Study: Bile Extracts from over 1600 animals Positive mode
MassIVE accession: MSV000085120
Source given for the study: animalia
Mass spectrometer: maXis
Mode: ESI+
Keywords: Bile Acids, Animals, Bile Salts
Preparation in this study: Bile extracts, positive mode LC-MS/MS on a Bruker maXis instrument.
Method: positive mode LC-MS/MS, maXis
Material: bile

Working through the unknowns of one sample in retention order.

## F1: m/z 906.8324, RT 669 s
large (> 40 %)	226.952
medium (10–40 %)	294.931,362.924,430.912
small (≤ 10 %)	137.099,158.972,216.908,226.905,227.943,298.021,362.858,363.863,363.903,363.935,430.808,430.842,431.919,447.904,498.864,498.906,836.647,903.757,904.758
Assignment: Reads as salt cluster ion (C13H13O26Na14+). This scan alone may not settle the call.

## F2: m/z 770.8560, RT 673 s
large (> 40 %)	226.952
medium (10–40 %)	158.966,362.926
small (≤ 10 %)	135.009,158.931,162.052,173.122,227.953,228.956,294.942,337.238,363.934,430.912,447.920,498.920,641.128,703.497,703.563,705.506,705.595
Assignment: Reads as salt cluster ion (C11H7O18F6Na10+). This scan alone may not settle the call.

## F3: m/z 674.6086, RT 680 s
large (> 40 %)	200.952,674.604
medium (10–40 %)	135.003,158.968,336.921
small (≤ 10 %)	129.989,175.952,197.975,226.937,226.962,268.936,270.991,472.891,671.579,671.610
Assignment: Likely inorganic or metal-containing ion. This scan alone may not settle the call.

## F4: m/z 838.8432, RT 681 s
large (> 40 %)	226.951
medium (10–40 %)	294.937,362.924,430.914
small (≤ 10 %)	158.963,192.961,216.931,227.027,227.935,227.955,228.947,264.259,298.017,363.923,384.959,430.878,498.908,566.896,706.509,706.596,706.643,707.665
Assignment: Reads as salt cluster ion (C12H8O20F6Na11+).

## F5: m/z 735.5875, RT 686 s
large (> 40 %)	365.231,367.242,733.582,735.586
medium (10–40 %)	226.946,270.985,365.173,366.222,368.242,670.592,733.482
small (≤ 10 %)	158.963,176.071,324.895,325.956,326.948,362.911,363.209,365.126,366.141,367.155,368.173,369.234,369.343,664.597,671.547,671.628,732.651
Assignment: Ion formula probably C46H80NaO5+. This scan alone may not settle the call.

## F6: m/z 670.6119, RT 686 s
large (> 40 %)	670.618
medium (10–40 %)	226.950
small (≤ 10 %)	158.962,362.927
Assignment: Likely inorganic or metal-containing ion.

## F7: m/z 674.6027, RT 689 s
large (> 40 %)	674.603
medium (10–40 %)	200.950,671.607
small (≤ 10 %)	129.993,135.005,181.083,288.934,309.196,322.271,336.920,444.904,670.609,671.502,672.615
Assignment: Likely inorganic or metal-containing ion. This scan alone may not settle the call.

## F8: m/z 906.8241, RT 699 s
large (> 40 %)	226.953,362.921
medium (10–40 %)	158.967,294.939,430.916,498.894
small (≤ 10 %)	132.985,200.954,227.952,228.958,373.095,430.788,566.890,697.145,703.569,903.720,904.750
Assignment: Reads as salt cluster ion (C13H13O26Na14+).

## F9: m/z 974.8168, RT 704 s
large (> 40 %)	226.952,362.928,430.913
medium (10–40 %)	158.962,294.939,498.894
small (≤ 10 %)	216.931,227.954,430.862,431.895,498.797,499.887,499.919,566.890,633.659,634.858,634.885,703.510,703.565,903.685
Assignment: Reads as salt cluster ion (C14H10O24F6Na13+). This scan alone may not settle the call.

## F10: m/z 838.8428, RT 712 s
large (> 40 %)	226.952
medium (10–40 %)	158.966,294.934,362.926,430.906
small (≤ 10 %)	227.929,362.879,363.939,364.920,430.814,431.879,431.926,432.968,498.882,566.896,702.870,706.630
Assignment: Reads as salt cluster ion (C12H8O20F6Na11+).

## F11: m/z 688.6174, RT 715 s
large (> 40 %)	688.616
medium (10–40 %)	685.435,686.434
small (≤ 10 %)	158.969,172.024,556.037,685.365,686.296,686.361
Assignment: Ion formula probably C42H83NNaO4+. This ion alone may not settle the call.

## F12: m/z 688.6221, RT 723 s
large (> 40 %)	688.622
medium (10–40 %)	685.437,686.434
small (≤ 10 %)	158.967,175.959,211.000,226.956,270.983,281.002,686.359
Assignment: Ion formula probably C42H83NNaO4+. This ion alone may not settle the call.

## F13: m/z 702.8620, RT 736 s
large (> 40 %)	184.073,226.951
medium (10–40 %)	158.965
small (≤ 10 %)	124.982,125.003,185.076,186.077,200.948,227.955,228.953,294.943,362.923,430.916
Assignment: Reads as salt cluster ion (C7H14O21P2Na9+). This scan alone may not settle the call.
